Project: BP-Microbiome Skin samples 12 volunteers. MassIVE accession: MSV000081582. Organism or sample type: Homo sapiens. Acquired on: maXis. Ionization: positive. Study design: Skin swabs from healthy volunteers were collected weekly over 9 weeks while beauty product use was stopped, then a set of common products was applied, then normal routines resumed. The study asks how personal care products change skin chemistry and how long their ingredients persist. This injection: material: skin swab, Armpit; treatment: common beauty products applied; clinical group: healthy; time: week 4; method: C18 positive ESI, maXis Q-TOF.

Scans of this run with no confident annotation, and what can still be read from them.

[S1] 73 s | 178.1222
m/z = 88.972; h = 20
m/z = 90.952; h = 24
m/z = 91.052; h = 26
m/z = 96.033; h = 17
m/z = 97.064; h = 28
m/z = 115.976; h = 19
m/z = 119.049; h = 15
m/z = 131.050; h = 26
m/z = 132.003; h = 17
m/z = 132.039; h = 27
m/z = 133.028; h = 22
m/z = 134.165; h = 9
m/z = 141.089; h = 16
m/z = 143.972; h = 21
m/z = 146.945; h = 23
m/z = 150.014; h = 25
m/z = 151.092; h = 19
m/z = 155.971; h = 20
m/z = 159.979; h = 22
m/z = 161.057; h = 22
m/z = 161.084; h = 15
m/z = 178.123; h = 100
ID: Best ion formula, uncertain: C11H16NO+. Some main peaks are unassigned, so the spectrum may be mixed.

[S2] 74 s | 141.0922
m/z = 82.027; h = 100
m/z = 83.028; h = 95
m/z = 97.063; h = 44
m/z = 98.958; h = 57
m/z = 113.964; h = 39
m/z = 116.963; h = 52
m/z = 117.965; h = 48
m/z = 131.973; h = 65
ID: Best ion formula, uncertain: C8H13O2+. This scan alone may not settle the call. Some main peaks are unassigned, so the spectrum may be mixed.

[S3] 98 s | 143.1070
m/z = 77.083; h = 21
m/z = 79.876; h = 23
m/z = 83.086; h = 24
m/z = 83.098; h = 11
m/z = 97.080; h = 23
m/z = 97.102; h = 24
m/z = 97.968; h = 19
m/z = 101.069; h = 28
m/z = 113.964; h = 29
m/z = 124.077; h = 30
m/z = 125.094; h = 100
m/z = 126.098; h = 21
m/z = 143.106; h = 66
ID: C8H15O2+; most likely C8H14O2 as [M+H]+. No structure assigned.

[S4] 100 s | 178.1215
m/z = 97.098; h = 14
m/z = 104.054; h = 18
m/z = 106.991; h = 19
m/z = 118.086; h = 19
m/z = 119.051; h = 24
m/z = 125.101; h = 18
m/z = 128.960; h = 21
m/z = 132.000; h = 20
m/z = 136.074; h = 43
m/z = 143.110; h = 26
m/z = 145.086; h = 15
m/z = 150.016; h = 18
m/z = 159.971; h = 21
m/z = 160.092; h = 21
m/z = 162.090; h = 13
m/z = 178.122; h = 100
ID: Best ion formula, uncertain: C11H16NO+. This scan alone may not settle the call. Some main peaks are unassigned, so the spectrum may be mixed.

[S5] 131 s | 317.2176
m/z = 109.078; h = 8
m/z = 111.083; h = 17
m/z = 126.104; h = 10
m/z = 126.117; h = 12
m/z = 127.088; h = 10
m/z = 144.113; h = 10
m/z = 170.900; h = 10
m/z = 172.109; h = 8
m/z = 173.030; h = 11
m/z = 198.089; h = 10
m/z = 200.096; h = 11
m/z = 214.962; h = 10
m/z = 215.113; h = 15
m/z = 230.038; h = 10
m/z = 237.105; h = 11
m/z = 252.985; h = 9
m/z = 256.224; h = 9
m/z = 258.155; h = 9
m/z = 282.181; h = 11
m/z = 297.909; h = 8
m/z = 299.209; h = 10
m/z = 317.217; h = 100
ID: Neutral losses: H2O to 299.209, H2O + NH3 to 282.181.

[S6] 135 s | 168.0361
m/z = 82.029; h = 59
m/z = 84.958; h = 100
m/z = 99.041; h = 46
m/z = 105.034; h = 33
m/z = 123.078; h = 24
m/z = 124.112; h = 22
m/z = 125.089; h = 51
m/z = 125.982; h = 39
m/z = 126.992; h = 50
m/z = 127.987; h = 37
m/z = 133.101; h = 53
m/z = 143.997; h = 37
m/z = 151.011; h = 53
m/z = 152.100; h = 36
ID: No confident match or formula.

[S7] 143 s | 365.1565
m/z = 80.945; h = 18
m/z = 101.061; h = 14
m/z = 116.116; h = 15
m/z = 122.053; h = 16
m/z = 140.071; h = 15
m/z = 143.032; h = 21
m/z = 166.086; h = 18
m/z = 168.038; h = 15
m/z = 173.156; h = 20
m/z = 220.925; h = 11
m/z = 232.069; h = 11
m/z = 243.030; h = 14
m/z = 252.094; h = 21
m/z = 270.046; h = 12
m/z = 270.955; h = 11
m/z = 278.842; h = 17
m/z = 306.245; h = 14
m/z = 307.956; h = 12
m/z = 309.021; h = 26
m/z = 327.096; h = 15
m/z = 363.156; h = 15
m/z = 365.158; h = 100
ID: Best ion formula, uncertain: C14H30KO8+. This ion alone may not settle the call. Some main peaks are unassigned, so the spectrum may be mixed.

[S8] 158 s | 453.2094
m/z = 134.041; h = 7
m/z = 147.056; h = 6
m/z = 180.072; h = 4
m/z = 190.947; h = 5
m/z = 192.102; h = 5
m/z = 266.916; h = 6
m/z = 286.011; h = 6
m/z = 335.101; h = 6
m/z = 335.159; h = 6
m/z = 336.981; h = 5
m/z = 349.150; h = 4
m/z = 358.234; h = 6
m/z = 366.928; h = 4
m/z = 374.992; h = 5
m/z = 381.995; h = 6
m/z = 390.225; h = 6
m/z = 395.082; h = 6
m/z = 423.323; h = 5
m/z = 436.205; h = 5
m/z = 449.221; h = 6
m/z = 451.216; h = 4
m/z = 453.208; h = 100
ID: The ion is C18H38KO10+. This ion alone may not settle the call.

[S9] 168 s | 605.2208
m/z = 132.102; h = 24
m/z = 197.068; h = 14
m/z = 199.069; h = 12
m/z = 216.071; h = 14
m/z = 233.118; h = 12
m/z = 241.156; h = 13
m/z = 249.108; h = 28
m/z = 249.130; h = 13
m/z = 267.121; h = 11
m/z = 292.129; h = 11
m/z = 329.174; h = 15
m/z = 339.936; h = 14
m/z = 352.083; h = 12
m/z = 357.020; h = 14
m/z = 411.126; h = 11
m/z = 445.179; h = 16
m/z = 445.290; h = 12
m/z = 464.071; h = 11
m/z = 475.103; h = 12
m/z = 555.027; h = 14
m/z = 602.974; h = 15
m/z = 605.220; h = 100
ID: The ion is C28H38NaO13+. This ion alone may not settle the call.

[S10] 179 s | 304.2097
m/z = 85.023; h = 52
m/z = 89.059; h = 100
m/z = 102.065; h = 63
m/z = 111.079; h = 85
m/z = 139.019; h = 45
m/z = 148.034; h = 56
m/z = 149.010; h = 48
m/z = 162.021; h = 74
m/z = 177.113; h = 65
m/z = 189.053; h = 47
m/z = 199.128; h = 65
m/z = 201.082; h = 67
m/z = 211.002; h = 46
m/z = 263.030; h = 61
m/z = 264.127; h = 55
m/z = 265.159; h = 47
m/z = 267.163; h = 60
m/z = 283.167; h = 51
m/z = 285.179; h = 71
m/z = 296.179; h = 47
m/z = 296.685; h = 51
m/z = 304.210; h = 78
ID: Small ions: 102.065 C3H8N3O+, 89.059 C4H9O2+. Often a marker: 89.059 (polyethylene glycol unit); isomers are possible.

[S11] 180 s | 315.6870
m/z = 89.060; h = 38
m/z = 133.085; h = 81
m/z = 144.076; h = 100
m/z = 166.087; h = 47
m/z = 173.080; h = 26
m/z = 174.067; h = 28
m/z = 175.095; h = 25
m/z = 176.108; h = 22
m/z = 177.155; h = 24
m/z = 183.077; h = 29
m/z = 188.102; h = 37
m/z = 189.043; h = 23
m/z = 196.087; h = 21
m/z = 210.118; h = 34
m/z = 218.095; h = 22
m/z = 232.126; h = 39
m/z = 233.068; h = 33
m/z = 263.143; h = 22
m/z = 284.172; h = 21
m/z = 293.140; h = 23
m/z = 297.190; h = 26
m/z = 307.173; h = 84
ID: Small ions: 89.060 C4H9O2+. Often a marker: 89.060 (polyethylene glycol unit); isomers are possible.

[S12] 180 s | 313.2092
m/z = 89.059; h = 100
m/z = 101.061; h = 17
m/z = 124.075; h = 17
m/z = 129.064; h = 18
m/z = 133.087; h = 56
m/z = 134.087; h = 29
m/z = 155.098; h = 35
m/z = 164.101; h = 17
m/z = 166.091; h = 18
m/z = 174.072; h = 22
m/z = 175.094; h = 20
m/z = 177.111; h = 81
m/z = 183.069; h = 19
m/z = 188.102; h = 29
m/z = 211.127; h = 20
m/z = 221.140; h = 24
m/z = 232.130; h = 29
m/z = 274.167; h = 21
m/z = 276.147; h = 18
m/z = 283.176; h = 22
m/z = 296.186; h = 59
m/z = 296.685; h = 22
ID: Small ions: 101.061 C5H9O2+, 89.059 C4H9O2+. Often a marker: 89.059 (polyethylene glycol unit); isomers are possible.

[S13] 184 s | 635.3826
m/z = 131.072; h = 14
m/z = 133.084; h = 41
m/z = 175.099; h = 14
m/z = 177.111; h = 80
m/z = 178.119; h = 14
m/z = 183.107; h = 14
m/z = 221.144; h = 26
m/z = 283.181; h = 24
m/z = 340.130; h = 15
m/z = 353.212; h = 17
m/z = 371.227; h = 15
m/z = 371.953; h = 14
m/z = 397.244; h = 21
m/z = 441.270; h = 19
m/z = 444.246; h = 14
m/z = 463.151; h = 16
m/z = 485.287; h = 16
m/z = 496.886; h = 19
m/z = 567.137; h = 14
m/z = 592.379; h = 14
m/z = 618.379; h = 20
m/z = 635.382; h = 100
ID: Best ion formula, uncertain: C28H59O15+. This scan alone may not settle the call. Some main peaks are unassigned, so the spectrum may be mixed.

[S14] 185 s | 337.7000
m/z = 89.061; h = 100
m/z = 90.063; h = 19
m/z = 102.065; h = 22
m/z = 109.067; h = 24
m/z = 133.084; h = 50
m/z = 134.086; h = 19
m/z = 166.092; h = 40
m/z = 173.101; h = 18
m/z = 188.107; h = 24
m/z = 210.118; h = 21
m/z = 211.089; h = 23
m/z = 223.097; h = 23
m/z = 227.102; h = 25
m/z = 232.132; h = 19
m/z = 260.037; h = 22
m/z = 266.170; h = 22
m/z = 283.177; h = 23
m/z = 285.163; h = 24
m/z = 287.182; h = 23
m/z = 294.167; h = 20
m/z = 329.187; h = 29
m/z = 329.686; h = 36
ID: Small ions: 102.065 C3H8N3O+, 89.061 C4H9O2+. Often a marker: 89.061 (polyethylene glycol unit); isomers are possible.

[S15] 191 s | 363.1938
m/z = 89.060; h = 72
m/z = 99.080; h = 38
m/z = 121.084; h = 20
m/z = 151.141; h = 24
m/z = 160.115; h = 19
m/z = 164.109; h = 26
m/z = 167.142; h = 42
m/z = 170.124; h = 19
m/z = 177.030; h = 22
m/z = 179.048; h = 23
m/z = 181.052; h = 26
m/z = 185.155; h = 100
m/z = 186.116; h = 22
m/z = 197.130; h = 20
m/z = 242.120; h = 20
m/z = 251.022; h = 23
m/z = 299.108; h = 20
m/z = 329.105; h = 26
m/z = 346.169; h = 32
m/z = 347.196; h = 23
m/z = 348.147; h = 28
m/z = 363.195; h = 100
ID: Ranked ion formulas (unconfirmed): C16H31N2O5S+ (score 0.46, explains 65%). Neutral losses: C8H13NO5 to 160.115. Small ions: 89.060 C4H9O2+. Often a marker: 89.060 (polyethylene glycol unit); isomers are possible.
